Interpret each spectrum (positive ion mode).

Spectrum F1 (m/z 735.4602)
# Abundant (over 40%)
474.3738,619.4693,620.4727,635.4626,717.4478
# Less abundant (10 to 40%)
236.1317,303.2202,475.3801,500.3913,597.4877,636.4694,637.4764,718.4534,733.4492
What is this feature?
Neutral losses: H2O to 717.4478. Best ion formula, uncertain: C39H69NaO9P+. A better scan would help confirm this. Elutes at 422 s.

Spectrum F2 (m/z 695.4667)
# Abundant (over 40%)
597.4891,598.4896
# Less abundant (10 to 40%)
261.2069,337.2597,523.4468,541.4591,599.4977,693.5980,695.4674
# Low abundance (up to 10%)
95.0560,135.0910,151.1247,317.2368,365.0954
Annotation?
Neutral losses: H3PO4 to 597.4891. Best ion formula, uncertain: C39H68O8P+. Elutes at 421 s.

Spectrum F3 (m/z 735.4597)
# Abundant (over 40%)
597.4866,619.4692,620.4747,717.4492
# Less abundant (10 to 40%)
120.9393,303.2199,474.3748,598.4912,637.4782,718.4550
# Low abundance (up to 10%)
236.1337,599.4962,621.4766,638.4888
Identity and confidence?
Neutral losses: H2O to 717.4492. Best ion formula, uncertain: C39H69NaO9P+. A better scan would help confirm this. Elutes at 417 s.

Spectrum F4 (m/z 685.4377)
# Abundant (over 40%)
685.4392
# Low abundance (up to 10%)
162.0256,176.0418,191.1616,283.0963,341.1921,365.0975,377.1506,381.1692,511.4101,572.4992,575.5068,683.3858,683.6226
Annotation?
Best ion formula, uncertain: C42H63NaO4P+. This ion alone may not settle the call. Elutes at 504 s.

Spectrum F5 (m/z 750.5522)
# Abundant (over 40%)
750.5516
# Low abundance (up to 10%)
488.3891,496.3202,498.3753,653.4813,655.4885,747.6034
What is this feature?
Best ion formula, uncertain: C43H76NO9+. A better scan would help confirm this. Elutes at 428 s.

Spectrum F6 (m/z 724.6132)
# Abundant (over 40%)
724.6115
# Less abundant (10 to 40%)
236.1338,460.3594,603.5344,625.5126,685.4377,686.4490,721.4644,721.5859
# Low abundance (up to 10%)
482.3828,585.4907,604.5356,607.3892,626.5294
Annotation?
Best ion formula, uncertain: C43H82NO7+. A better scan would help confirm this. Elutes at 471 s.

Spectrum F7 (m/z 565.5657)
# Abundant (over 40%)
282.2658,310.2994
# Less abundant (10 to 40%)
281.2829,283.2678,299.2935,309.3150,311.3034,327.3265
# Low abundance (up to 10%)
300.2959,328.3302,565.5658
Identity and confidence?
Ranked ion formulas (unconfirmed): C36H73N2O2+, score 0.16. Elutes at 440 s.

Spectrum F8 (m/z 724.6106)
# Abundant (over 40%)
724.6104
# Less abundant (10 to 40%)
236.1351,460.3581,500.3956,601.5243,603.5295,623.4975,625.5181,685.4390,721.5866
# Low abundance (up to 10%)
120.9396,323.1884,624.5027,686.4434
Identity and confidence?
Fragment formulas: 625.5181 C41H69O4+, 500.3956 C28H54NO6+. Best ion formula, uncertain: C43H82NO7+. Elutes at 470 s.

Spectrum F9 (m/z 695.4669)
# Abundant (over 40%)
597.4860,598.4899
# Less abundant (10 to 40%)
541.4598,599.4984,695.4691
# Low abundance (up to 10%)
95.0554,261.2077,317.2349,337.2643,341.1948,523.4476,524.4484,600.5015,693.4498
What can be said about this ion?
Neutral losses: H3PO4 to 597.4860. Assigned ions: 597.4860 C39H65O4+, 541.4598 C36H61O3+. Best ion formula, uncertain: C39H68O8P+. Elutes at 419 s.

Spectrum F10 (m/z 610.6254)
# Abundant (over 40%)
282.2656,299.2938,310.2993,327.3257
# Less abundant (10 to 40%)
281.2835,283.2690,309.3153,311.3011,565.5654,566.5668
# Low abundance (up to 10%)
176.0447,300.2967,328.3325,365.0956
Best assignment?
Neutral losses: C2H7N to 565.5654. Ranked ion formulas (unconfirmed): C38H80N3O2+, score 0.51. The first would be C38H79N3O2 as [M+H]+. Elutes at 445 s.

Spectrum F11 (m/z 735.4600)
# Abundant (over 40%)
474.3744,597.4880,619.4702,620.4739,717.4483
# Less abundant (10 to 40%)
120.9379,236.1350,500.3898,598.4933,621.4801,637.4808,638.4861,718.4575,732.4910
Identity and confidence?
Neutral losses: H2O to 717.4483, H3PO4 to 637.4808. Best ion formula, uncertain: C39H69NaO9P+. A better scan would help confirm this. Elutes at 415 s.

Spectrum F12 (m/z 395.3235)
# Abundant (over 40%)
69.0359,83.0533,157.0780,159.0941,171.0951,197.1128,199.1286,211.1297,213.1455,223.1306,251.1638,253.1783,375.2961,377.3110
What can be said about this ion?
Neutral losses: H2O to 377.3110. Elutes at 394 s.

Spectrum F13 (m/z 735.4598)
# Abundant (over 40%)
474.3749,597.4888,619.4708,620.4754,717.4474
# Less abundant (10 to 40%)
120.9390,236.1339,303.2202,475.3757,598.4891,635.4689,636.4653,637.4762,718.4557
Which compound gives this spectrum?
Neutral losses: H2O to 717.4474. Best ion formula, uncertain: C39H69NaO9P+. A better scan would help confirm this. Elutes at 420 s.

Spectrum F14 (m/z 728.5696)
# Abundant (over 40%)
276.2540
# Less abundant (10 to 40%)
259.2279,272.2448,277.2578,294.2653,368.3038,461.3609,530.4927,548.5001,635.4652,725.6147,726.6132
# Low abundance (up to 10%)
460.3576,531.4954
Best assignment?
Best ion formula, uncertain: C41H78NO9+. A better scan would help confirm this. Elutes at 430 s.

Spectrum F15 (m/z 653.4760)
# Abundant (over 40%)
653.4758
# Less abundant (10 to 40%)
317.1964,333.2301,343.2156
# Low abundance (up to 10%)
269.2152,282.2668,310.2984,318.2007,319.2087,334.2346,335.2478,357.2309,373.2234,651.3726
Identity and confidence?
Unassigned. Elutes at 440 s.

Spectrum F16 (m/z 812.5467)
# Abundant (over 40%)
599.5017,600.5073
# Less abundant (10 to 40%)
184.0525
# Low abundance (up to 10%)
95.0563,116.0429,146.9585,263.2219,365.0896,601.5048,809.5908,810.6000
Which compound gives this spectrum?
Assigned ions: 599.5017 C39H67O4+, 263.2219 C14H31O4+. Best ion formula, uncertain: C44H79NO10P+. Elutes at 464 s.

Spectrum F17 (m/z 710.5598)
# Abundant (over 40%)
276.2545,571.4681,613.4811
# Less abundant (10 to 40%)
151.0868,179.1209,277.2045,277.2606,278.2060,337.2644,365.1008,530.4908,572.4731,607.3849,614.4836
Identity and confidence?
Best ion formula, uncertain: C41H76NO8+. A better scan would help confirm this. Elutes at 429 s.

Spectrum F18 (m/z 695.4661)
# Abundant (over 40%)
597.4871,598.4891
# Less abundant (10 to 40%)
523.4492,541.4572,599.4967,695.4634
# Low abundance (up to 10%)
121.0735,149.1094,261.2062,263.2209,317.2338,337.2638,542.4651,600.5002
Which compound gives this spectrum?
Neutral losses: H3PO4 to 597.4871. Fragments: 597.4871 C39H65O4+, 317.2338 C17H33O5+, 263.2209 C14H31O4+, 261.2062 C14H29O4+. Best ion formula, uncertain: C39H68O8P+. Elutes at 417 s.

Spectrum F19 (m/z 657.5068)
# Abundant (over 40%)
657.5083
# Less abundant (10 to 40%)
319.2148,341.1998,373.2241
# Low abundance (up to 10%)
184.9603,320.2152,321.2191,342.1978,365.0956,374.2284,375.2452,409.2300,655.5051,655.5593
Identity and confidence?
Ranked ion formulas (unconfirmed): C36H69N2O8+, score 0.12. Elutes at 474 s.

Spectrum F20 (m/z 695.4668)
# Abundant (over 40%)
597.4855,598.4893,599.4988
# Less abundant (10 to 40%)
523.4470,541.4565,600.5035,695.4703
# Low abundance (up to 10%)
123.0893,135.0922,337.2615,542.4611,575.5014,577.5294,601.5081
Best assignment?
Probably PA 34:2, C37H69O8P, as [M+Na]+. A better scan would help confirm this. Elutes at 422 s.

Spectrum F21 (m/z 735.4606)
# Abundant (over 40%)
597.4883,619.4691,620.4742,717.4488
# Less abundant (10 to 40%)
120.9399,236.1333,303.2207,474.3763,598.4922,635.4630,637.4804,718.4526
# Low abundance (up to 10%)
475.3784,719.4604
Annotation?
Neutral losses: H2O to 717.4488, H3PO4 to 637.4804. Best ion formula, uncertain: C39H69NaO9P+. A better scan would help confirm this. Elutes at 418 s.

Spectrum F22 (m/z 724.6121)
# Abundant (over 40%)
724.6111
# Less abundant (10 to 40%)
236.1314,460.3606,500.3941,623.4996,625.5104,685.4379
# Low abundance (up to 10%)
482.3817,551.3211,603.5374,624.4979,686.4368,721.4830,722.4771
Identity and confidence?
Best ion formula, uncertain: C43H82NO7+. A better scan would help confirm this. Elutes at 475 s.

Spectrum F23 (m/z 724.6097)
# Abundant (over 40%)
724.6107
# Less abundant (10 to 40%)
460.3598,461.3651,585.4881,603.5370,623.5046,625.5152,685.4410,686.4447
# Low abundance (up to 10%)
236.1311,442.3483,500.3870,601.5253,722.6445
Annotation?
Best ion formula, uncertain: C43H82NO7+. A better scan would help confirm this. Elutes at 473 s.

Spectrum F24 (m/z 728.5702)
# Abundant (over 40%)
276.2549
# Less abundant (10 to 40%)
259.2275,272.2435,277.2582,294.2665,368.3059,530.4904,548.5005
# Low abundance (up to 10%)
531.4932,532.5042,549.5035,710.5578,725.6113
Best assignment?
Tentatively the lipid HexCer 35:2;O3 (C41H77NO9, [M+H]+). A better scan would help confirm this. Elutes at 428 s.

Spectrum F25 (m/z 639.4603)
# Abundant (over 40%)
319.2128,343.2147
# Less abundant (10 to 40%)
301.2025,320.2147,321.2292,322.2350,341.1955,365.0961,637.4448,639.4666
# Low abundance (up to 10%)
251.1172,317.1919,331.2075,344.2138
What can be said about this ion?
Ranked ion formulas (unconfirmed): C35H63N2O8+, score 0.20. Elutes at 413 s.

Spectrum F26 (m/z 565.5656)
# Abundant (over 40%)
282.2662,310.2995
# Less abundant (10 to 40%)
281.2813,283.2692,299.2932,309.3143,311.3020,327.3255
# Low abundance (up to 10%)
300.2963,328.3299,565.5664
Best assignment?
Ranked ion formulas (unconfirmed): C36H73N2O2+, score 0.17. Elutes at 444 s.

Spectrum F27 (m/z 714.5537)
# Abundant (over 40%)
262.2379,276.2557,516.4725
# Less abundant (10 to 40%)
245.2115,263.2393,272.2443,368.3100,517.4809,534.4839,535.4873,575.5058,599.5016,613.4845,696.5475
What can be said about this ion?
Tentatively the lipid HexCer 34:2;O3 (C40H75NO9, [M+H]+). Elutes at 413 s.

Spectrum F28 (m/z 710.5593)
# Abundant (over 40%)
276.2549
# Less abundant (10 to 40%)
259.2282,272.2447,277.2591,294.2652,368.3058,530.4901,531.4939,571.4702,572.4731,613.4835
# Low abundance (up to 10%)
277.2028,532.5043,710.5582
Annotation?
Best ion formula, uncertain: C41H76NO8+. A better scan would help confirm this. Elutes at 426 s.

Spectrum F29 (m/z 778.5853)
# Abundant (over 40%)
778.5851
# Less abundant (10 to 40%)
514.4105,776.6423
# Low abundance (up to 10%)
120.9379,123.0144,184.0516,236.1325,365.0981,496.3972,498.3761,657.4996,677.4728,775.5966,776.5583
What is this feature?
Best ion formula, uncertain: C43H81NNaO9+. This ion alone may not settle the call. Elutes at 454 s.

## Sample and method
Sample origin: Ampulloclitocybe clavipes
Acquired on: impact HD
Extract: methanol
Setting: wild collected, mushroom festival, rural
Material: mushroom fruiting body tissue
Dataset: Mount Pisgah Mushrooms 2019 Samples
Tags: Mushrooms, Mount Pisgah
MassIVE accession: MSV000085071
